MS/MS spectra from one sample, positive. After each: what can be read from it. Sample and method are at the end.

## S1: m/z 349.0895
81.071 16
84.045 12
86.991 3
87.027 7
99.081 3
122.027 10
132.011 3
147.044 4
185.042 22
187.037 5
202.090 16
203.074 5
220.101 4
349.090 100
[M+Na]+ of C15H18O8; a weak lead is Coumaroyl Hexoside, O=C(C=Cc1ccc(O)cc1)OC1OC(CO)C(O)C(O)C1O or something close to it. CE 27.5.

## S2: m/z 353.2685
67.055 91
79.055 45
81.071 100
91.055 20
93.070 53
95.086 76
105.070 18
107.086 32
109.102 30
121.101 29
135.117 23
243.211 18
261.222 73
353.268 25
A weak lead: MG 18:3, C21H36O4, [M+H]+. Confidence 0.57. CE 27.5.
Fragment ions: 353.268 = precursor | 261.222 = C18H29O+ loss of C3H8O3 | 243.211 = C18H27+ | 135.117 = C10H15+ | 121.101 = C9H13+ | 109.102 = C8H13+ | 107.086 = C8H11+ | 105.070 = C8H9+ | 95.086 = C7H11+ | 93.070 = C7H9+ | 91.055 = C7H7+ | 81.071 = C6H9+ | 79.055 = C6H7+ | 67.055 = C5H7+

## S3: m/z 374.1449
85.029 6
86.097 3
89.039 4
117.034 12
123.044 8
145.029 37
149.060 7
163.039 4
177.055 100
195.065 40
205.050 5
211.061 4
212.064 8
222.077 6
[M+NH4]+ of C16H20O9; a weak lead is COc1cc(C=CC(=O)O)ccc1OC1OC(CO)C(O)C(O)C1O or something close to it. Confidence 0.59. CE 27.5.
Chance of each structure for C16H20O9 [M+NH4]+: COc1cc(C=CC(=O)O)ccc1OC1OC(CO)C(O)C(O)C1O, p=0.59 | Feruloyl Hexoside, COc1cc(C=CC(=O)OC2OC(CO)C(O)C(O)C2O)ccc1O, p=0.12 | none of these, p=0.29
Fragment ions: 222.077 = C11H12NO4+ | 211.061 = C10H11O5+ | 205.050 = C11H9O4+ | 195.065 = C10H11O4+ | 177.055 = C10H9O3+ | 149.060 = C9H9O2+ | 145.029 = C9H5O2+ | 123.044 = C7H7O2+ | 117.034 = C8H5O+ | 89.039 = C7H5+ | 85.029 = C4H5O2+

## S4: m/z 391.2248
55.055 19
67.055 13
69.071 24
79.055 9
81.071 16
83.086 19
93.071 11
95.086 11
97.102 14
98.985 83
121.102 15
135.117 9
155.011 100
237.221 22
Best ion formula, uncertain: C19H36O6P+. Confidence 0.56. CE 27.5.
Fragment ions: 237.221 = C16H29O+ | 155.011 = C3H8O5P+ | 135.117 = C10H15+ | 121.102 = C9H13+ | 98.985 = H4O4P+ | 97.102 = C7H13+ | 95.086 = C7H11+ | 93.071 = C7H9+ | 83.086 = C6H11+ | 81.071 = C6H9+ | 79.055 = C6H7+ | 69.071 = C5H9+ | 67.055 = C5H7+ | 55.055 = C4H7+

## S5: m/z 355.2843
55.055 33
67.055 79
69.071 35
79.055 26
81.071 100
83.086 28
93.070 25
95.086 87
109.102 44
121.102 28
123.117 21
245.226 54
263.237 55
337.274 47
C21H39O4+; most likely C21H38O4 as [M+H]+. No structure assigned. Confidence 0.97. CE 27.5.
Fragment ions: 337.274 = C21H37O3+ loss of H2O | 263.237 = C18H31O+ loss of C3H8O3 | 245.226 = C18H29+ | 123.117 = C9H15+ | 121.102 = C9H13+ | 109.102 = C8H13+ | 95.086 = C7H11+ | 93.070 = C7H9+ | 83.086 = C6H11+ | 81.071 = C6H9+ | 79.055 = C6H7+ | 69.071 = C5H9+ | 67.055 = C5H7+ | 55.055 = C4H7+

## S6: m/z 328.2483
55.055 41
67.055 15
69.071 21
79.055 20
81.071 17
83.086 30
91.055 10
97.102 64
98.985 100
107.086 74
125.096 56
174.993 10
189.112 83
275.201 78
Ion formula C18H34NO4+; adduct and structure open. Confidence 0.93. CE 27.5.
Fragment ions: 275.201 = C18H27O2+ loss of 2 H2O + NH3 | 189.112 = C9H17O4+ | 125.096 = C8H13O+ | 107.086 = C8H11+ | 97.102 = C7H13+ | 91.055 = C7H7+ | 83.086 = C6H11+ | 81.071 = C6H9+ | 79.055 = C6H7+ | 69.071 = C5H9+ | 67.055 = C5H7+ | 55.055 = C4H7+

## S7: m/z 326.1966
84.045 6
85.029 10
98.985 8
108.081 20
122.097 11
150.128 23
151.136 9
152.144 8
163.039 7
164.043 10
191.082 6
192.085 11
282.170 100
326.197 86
Best ion formula, uncertain: C17H28NO5+. The call may need more than this one scan. Confidence 0.60. CE 27.5.
Fragment ions: 326.197 = precursor | 282.170 = C15H24NO4+ loss of C2H4O | 163.039 = C9H7O3+ | 152.144 = C10H18N+ | 150.128 = C10H16N+ | 122.097 = C8H12N+ | 108.081 = C7H10N+ | 85.029 = C4H5O2+ | 84.045 = C4H6NO+

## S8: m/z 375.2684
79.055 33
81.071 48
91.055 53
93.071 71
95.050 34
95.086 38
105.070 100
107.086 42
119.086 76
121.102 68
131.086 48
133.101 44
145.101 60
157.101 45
Best ion formula, uncertain: C27H35O+. Confidence 0.74. CE 27.5.
Chance of each structure: 3-hydroxy-10'-apo-alpha-carotenal, CC(C=CC=O)=CC=CC=C(C)C=CC=C(C)C=CC1C(C)=CC(O)CC1(C)C as [M+H-H2O]+, p=0.13 | CC(C=CC=O)=CC=CC=C(C)C=CC=C(C)C=CC1C(C)=CC=CC1(C)C as [M+H]+ (in silico), p=0.09 | none of these, p=0.78
Fragment ions: 157.101 = C12H13+ | 145.101 = C11H13+ | 133.101 = C10H13+ | 131.086 = C10H11+ | 121.102 = C9H13+ | 119.086 = C9H11+ | 107.086 = C8H11+ | 105.070 = C8H9+ | 95.086 = C7H11+ | 95.050 = C6H7O+ | 93.071 = C7H9+ | 91.055 = C7H7+ | 81.071 = C6H9+ | 79.055 = C6H7+

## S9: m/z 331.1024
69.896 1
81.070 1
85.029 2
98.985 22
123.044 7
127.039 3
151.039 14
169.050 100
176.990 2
[M+H]+ of C14H18O9; probably Phloracetophenone 4'-O-glucoside, CC(=O)c1c(O)cc(OC2OC(CO)C(O)C(O)C2O)cc1O or a near isomer. Confidence 0.74. CE 27.5.
Chance of each structure for C14H18O9 [M+H]+: Myrciaphenone A, CC(=O)c1c(O)cc(O)cc1OC1OC(CO)C(O)C(O)C1O, p=0.16 | Phloracetophenone 4'-O-glucoside, CC(=O)c1c(O)cc(OC2OC(CO)C(O)C(O)C2O)cc1O, p=0.11 | none of these, p=0.73
Fragment ions: 169.050 = C8H9O4+ | 151.039 = C8H7O3+ | 123.044 = C7H7O2+

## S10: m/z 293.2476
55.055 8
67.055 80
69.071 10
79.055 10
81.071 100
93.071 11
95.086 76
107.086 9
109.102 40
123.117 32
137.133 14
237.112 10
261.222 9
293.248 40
A weak lead: FA 18:3 methyl ester, C19H32O2, [M+H]+. Confidence 0.59. CE 27.5.
Fragment ions: 293.248 = precursor | 261.222 = C18H29O+ loss of CH4O | 137.133 = C10H17+ | 123.117 = C9H15+ | 109.102 = C8H13+ | 107.086 = C8H11+ | 95.086 = C7H11+ | 93.071 = C7H9+ | 81.071 = C6H9+ | 79.055 = C6H7+ | 69.071 = C5H9+ | 67.055 = C5H7+ | 55.055 = C4H7+

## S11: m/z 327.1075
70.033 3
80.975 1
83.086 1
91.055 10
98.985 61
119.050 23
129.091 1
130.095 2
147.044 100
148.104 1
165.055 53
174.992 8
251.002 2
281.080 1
[M+H]+ of C15H18O8; a weak lead is Coumaroyl Hexoside, O=C(C=Cc1ccc(O)cc1)OC1OC(CO)C(O)C(O)C1O or something close to it. Confidence 0.61. CE 27.5.
Fragment ions: 165.055 = C9H9O3+ | 147.044 = C9H7O2+ | 119.050 = C8H7O+ | 91.055 = C7H7+

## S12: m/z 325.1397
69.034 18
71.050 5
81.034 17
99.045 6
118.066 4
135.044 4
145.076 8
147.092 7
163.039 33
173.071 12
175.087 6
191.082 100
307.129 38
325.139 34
Likely Quinoxalinedione + 2Methyl +, Cc1cc2[nH]c(=O)c(=O)n(CC(O)C(O)C(O)CO)c2cc1C (C15H20N2O6, [M+H]+). Confidence 0.74. CE 27.5.
Chance of each structure for C15H20N2O6 [M+H]+: Quinoxalinedione + 2Methyl +, Cc1cc2[nH]c(=O)c(=O)n(CC(O)C(O)C(O)CO)c2cc1C, p=0.74 | none of these, p=0.26
Fragment ions: 325.139 = precursor | 307.129 = C15H19N2O5+ loss of H2O | 191.082 = C10H11N2O2+ | 175.087 = C10H11N2O+ | 173.071 = C10H9N2O+ | 163.039 = C9H7O3+ | 147.092 = C9H11N2+ | 145.076 = C9H9N2+ | 135.044 = C8H7O2+ | 118.066 = C8H8N+ | 99.045 = C5H7O2+ | 81.034 = C5H5O+ | 71.050 = C4H7O+ | 69.034 = C4H5O+

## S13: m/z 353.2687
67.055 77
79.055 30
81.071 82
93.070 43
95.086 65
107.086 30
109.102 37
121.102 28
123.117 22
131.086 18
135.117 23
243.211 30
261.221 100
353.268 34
A weak lead: MG 18:3, C21H36O4, [M+H]+. Confidence 0.57. CE 27.5.
Fragment ions: 353.268 = precursor | 261.221 = C18H29O+ loss of C3H8O3 | 243.211 = C18H27+ | 135.117 = C10H15+ | 131.086 = C10H11+ | 123.117 = C9H15+ | 121.102 = C9H13+ | 109.102 = C8H13+ | 107.086 = C8H11+ | 95.086 = C7H11+ | 93.070 = C7H9+ | 81.071 = C6H9+ | 79.055 = C6H7+ | 67.055 = C5H7+

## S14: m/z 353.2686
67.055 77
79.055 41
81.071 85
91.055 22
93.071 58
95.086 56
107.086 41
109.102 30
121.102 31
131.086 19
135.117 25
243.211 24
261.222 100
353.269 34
A weak lead: MG 18:3, C21H36O4, [M+H]+. Confidence 0.57. CE 27.5.
Fragment ions: 353.269 = precursor | 261.222 = C18H29O+ loss of C3H8O3 | 243.211 = C18H27+ | 135.117 = C10H15+ | 131.086 = C10H11+ | 121.102 = C9H13+ | 109.102 = C8H13+ | 107.086 = C8H11+ | 95.086 = C7H11+ | 93.071 = C7H9+ | 91.055 = C7H7+ | 81.071 = C6H9+ | 79.055 = C6H7+ | 67.055 = C5H7+

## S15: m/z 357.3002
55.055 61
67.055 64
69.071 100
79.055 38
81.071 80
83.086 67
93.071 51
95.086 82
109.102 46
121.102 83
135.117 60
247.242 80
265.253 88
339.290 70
A weak lead: MG 18:1, C21H40O4, [M+H]+. Confidence 0.51. CE 27.5.
Fragment ions: 339.290 = C21H39O3+ loss of H2O | 265.253 = C18H33O+ loss of C3H8O3 | 247.242 = C18H31+ | 135.117 = C10H15+ | 121.102 = C9H13+ | 109.102 = C8H13+ | 95.086 = C7H11+ | 93.071 = C7H9+ | 83.086 = C6H11+ | 81.071 = C6H9+ | 79.055 = C6H7+ | 69.071 = C5H9+ | 67.055 = C5H7+ | 55.055 = C4H7+

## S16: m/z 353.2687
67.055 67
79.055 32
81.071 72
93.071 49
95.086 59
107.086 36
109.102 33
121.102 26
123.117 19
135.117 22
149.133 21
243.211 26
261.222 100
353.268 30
A weak lead: MG 18:3, C21H36O4, [M+H]+. Confidence 0.57. CE 27.5.
Fragment ions: 353.268 = precursor | 261.222 = C18H29O+ loss of C3H8O3 | 243.211 = C18H27+ | 149.133 = C11H17+ | 135.117 = C10H15+ | 123.117 = C9H15+ | 121.102 = C9H13+ | 109.102 = C8H13+ | 107.086 = C8H11+ | 95.086 = C7H11+ | 93.071 = C7H9+ | 81.071 = C6H9+ | 79.055 = C6H7+ | 67.055 = C5H7+

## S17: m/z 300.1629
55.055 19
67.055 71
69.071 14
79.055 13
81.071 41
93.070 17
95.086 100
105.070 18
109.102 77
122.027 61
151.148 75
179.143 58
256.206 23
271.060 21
C15H26NO3S+; most likely C15H25NO3S as [M+H]+. No structure assigned. Confidence 0.85. CE 27.5.
Fragment ions: 179.143 = C12H19O+ | 151.148 = C11H19+ | 122.027 = C3H8NO2S+ | 109.102 = C8H13+ | 105.070 = C8H9+ | 95.086 = C7H11+ | 93.070 = C7H9+ | 81.071 = C6H9+ | 79.055 = C6H7+ | 69.071 = C5H9+ | 67.055 = C5H7+ | 55.055 = C4H7+

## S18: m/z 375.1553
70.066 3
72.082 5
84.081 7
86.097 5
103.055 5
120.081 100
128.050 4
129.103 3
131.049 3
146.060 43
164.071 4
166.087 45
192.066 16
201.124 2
Best ion formula, uncertain: C19H23N2O6+. Confidence 0.73. CE 27.5.
Fragment ions: 192.066 = C10H10NO3+ | 166.087 = C9H12NO2+ | 146.060 = C9H8NO+ | 120.081 = C8H10N+ | 103.055 = C8H7+ | 86.097 = C5H12N+ | 84.081 = C5H10N+ | 72.082 = C4H10N+

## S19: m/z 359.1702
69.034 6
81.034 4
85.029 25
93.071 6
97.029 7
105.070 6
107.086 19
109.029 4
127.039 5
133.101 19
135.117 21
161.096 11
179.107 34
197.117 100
[M+H]+ of C17H26O8; a weak lead is CC1(C)CC(OC2OC(CO)C(O)C(O)C2O)CC2(C)OC(=O)C=C12 or something close to it. Confidence 0.61. CE 27.5.
Chance of each structure for C17H26O8 [M+H]+: CC1(C)CC(OC2OC(CO)C(O)C(O)C2O)CC2(C)OC(=O)C=C12, p=0.61 | none of these, p=0.39
Fragment ions: 197.117 = C11H17O3+ | 179.107 = C11H15O2+ | 161.096 = C11H13O+ | 135.117 = C10H15+ | 133.101 = C10H13+ | 127.039 = C6H7O3+ | 107.086 = C8H11+ | 105.070 = C8H9+ | 97.029 = C5H5O2+ | 93.071 = C7H9+ | 85.029 = C4H5O2+ | 69.034 = C4H5O+

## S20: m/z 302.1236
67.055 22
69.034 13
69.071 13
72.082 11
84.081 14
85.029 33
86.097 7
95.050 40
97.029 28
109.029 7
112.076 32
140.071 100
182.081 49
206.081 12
C13H20NO7+; most likely C13H19NO7 as [M+H]+. No structure assigned. Confidence 0.85. CE 27.5.
Chance of each structure for C13H19NO7 [M+H]+: CCC1=C(C)C(=O)N(C2OC(CO)C(O)C(O)C2O)C1=O, p=0.39 | none of these, p=0.61
Fragment ions: 206.081 = C11H12NO3+ loss of C2H8O4 | 182.081 = C9H12NO3+ | 140.071 = C7H10NO2+ | 112.076 = C6H10NO+ | 109.029 = C6H5O2+ | 97.029 = C5H5O2+ | 95.050 = C6H7O+ | 86.097 = C5H12N+ | 85.029 = C4H5O2+ | 84.081 = C5H10N+ | 72.082 = C4H10N+ | 69.071 = C5H9+ | 69.034 = C4H5O+ | 67.055 = C5H7+

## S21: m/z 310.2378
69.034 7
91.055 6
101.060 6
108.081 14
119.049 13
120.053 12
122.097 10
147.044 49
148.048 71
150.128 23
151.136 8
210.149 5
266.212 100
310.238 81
Best ion formula, uncertain: C18H32NO3+. Confidence 0.76. CE 27.5.
Fragment ions: 310.238 = precursor | 266.212 = C16H28NO2+ loss of C2H4O | 210.149 = C12H20NO2+ | 150.128 = C10H16N+ | 147.044 = C9H7O2+ | 122.097 = C8H12N+ | 119.049 = C8H7O+ | 108.081 = C7H10N+ | 101.060 = C5H9O2+ | 91.055 = C7H7+ | 69.034 = C4H5O+

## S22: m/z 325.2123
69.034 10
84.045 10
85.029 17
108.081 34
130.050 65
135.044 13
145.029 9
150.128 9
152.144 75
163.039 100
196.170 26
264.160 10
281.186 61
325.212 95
Precursor loses C5H7NO3 to 196.170. By mass alone: 152.144 C10H18N+, 150.128 C10H16N+, 130.050 C5H8NO3+, 108.081 C7H10N+, 85.029 C4H5O2+, 84.045 C4H6NO+. CE 27.5.

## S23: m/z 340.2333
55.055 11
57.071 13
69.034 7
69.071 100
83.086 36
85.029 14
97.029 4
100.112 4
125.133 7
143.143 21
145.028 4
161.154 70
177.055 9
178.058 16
By mass alone: 161.154 C9H21O2+, 143.143 C9H19O+, 125.133 C9H17+, 85.029 C4H5O2+, 83.086 C6H11+, 69.034 C4H5O+. CE 27.5.

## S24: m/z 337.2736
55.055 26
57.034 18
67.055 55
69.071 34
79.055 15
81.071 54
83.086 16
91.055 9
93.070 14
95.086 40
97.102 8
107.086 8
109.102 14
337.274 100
Probably MG 18:2, C21H38O4, as [M+H-H2O]+. Confidence 0.70. CE 27.5.
Fragment ions: 337.274 = precursor | 109.102 = C8H13+ | 107.086 = C8H11+ | 97.102 = C7H13+ | 95.086 = C7H11+ | 93.070 = C7H9+ | 91.055 = C7H7+ | 83.086 = C6H11+ | 81.071 = C6H9+ | 79.055 = C6H7+ | 69.071 = C5H9+ | 67.055 = C5H7+ | 57.034 = C3H5O+ | 55.055 = C4H7+

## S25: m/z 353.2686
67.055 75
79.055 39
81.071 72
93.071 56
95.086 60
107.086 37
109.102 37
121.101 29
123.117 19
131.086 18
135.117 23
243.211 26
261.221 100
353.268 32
A weak lead: MG 18:3, C21H36O4, [M+H]+. Confidence 0.57. CE 27.5.
Fragment ions: 353.268 = precursor | 261.221 = C18H29O+ loss of C3H8O3 | 243.211 = C18H27+ | 135.117 = C10H15+ | 131.086 = C10H11+ | 123.117 = C9H15+ | 121.101 = C9H13+ | 109.102 = C8H13+ | 107.086 = C8H11+ | 95.086 = C7H11+ | 93.071 = C7H9+ | 81.071 = C6H9+ | 79.055 = C6H7+ | 67.055 = C5H7+

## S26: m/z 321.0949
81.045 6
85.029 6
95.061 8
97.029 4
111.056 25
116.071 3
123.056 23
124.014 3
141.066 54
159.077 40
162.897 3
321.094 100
By mass alone: 159.077 C6H11N2O3+, 141.066 C6H9N2O2+, 123.056 C6H7N2O+, 116.071 C5H10NO2+, 111.056 C5H7N2O+, 97.029 C5H5O2+, 95.061 C5H7N2+, 85.029 C4H5O2+, 81.045 C4H5N2+. Candidate ion formulas, none certain: C12H13N6O5+ (score 0.14, explains 96%). CE 27.5.

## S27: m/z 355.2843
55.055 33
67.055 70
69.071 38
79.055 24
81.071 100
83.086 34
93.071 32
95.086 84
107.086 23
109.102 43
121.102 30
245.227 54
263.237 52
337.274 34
C21H39O4+; most likely C21H38O4 as [M+H]+. No structure assigned. Confidence 0.96. CE 27.5.
Fragment ions: 337.274 = C21H37O3+ loss of H2O | 263.237 = C18H31O+ loss of C3H8O3 | 245.227 = C18H29+ | 121.102 = C9H13+ | 109.102 = C8H13+ | 107.086 = C8H11+ | 95.086 = C7H11+ | 93.071 = C7H9+ | 83.086 = C6H11+ | 81.071 = C6H9+ | 79.055 = C6H7+ | 69.071 = C5H9+ | 67.055 = C5H7+ | 55.055 = C4H7+

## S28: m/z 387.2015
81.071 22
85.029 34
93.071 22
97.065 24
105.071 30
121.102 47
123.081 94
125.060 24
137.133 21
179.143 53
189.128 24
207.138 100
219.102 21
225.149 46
Precursor loses C6H10O5 to 225.149, C6H12O6 to 207.138. By mass alone: 137.133 C10H17+, 125.060 C7H9O2+, 123.081 C8H11O+, 121.102 C9H13+, 105.071 C8H9+, 97.065 C6H9O+, 93.071 C7H9+, 85.029 C4H5O2+, 81.071 C6H9+. CE 27.5.

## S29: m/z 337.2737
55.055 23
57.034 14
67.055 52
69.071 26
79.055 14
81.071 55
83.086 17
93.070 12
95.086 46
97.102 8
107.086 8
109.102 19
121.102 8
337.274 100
Probably MG 18:2, C21H38O4, as [M+H-H2O]+. Confidence 0.70. CE 27.5.
Fragment ions: 337.274 = precursor | 121.102 = C9H13+ | 109.102 = C8H13+ | 107.086 = C8H11+ | 97.102 = C7H13+ | 95.086 = C7H11+ | 93.070 = C7H9+ | 83.086 = C6H11+ | 81.071 = C6H9+ | 79.055 = C6H7+ | 69.071 = C5H9+ | 67.055 = C5H7+ | 57.034 = C3H5O+ | 55.055 = C4H7+

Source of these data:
Source given for the study: Pleuropterus multiflorus
MS platform: Q Exactive
Dataset: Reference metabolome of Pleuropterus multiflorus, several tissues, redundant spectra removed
